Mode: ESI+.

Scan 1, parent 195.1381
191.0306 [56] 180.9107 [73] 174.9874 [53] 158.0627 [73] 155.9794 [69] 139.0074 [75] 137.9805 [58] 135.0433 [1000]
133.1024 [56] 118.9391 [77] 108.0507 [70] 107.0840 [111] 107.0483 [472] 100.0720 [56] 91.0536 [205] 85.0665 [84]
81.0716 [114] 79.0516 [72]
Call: C12H19O2+; most likely C12H18O2 as [M+H]+. No structure assigned. Some main peaks are unassigned, so the spectrum may be mixed. RT 4.1 min.

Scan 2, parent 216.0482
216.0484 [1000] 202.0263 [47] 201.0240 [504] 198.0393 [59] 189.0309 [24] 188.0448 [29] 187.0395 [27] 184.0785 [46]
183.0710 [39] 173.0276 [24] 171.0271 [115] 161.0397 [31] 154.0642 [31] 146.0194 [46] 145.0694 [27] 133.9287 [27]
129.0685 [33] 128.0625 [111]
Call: C12H10NOS+; most likely C12H9NOS as [M+H]+. No structure assigned. This scan alone may not settle the call. RT 4.3 min.
Peak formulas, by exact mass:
- 216.0484 C12H10NOS+ (precursor)
- 201.0240 C11H7NOS+•
- 154.0642 C11H8N+ (CH2OS lost)
- 128.0625 C10H8+•

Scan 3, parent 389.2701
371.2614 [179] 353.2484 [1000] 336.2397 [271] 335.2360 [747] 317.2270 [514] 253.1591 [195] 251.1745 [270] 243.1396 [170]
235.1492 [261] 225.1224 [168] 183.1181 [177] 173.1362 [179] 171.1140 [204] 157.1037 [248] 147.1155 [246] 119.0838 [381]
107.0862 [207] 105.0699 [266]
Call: C24H37O4+; most likely C24H36O4 as [M+H]+. No structure assigned. RT 4.4 min.

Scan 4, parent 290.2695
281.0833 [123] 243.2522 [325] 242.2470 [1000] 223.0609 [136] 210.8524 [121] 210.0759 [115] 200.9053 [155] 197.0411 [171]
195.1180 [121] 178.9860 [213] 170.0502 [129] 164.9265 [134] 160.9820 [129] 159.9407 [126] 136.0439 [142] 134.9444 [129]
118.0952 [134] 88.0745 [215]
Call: Tentative composition C16H36NO3+. Some main peaks are unassigned, so the spectrum may be mixed. RT 4.5 min.

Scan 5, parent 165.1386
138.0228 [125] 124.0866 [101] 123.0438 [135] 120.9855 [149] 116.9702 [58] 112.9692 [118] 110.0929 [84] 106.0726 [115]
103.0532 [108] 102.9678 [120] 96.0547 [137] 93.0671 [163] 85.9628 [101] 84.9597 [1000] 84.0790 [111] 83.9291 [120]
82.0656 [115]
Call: Small ions: 82.0656 C5H8N+. Formula: undetermined. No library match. RT 4.5 min.

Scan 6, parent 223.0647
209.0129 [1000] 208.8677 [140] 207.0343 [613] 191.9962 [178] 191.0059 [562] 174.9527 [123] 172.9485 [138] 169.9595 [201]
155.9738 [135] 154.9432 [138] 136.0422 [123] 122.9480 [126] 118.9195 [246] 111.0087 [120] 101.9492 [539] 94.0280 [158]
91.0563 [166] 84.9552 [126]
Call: Tentative composition C9H19S3+. This scan alone may not settle the call. Some main peaks are unassigned, so the spectrum may be mixed. RT 4.5 min.

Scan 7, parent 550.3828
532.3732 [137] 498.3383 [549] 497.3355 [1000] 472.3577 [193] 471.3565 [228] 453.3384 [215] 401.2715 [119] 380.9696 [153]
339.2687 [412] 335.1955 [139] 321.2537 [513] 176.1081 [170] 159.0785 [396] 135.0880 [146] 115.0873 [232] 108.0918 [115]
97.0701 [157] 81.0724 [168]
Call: [M+H]+ of C30H51N3O6; a weak lead is Citrulline-UDCA, CC(CCC(=O)NC(CCCNC(N)=O)C(=O)O)C1CCC2C3C(O)CC4CC(O)CCC4(C)C3CCC12C or something close to it. This scan alone may not settle the call. RT 4.6 min.
Peak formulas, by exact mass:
- 532.3732 C30H50N3O5+ (H2O lost)
- 497.3355 C30H45N2O4+ (2 H2O + NH3 lost)
- 471.3565 C29H47N2O3+ (CH5NO3 lost)
- 401.2715 C28H35NO+•
- 339.2687 C24H35O+
- 335.1955 C18H27N2O4+
- 321.2537 C19H33N2O2+
- 159.0785 C9H9N3+•
Ranked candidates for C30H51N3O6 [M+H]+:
- Citrulline-DCA, CC(CCC(=O)NC(CCCNC(N)=O)C(=O)O)C1CCC2C3CCC4CC(O)CCC4(C)C3CC(O)C12C: 12%
- Citrulline-UDCA, CC(CCC(=O)NC(CCCNC(N)=O)C(=O)O)C1CCC2C3C(O)CC4CC(O)CCC4(C)C3CCC12C: 10%
- something else: 78%

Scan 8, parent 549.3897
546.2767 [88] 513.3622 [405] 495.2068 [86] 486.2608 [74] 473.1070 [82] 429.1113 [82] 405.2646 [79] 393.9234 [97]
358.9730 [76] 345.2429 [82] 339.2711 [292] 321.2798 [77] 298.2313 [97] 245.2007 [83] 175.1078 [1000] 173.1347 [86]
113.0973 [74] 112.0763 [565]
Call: C31H53N2O6+; most likely C31H52N2O6 as [M+H]+. No structure assigned. RT 4.8 min.
Peak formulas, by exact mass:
- 345.2429 C22H33O3+
- 245.2007 C16H25N2+
- 175.1078 C7H15N2O3+
- 112.0763 C6H10NO+
Ranked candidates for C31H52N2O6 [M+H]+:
- CC(=O)NC(CCCNC(=O)CCC(C)C1CCC2C3C(O)CC4CC(O)CCC4(C)C3CCC12C)C(=O)O: 32%
- CC(=O)NC(CCCNC(=O)CCC(C)C1CCC2C3CC(O)C4CC(O)CCC4(C)C3CCC12C)C(=O)O: 10%
- CC(=O)NC(CCCNC(=O)CCC(C)C1CCC2C3CCC4CC(O)CCC4(C)C3CC(O)C12C)C(=O)O: 9%
- CC(NC(=O)CCCNC(=O)CCC(C)C1CCC2C3C(O)CC4CC(O)CCC4(C)C3CCC12C)C(=O)O (in silico): 3%
- something else: 46%

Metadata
Source: Enterococcus faecium
Mass spectrometer: maXis
Sample: strain: Enterococcus faecium ERV102; extract: methanol; medium: fecal culture medium with bile salts; material: bacterial culture; time: 72 h anaerobic incubation; method: polar C18 reverse phase, positive ESI, maXis Q-ToF
Title: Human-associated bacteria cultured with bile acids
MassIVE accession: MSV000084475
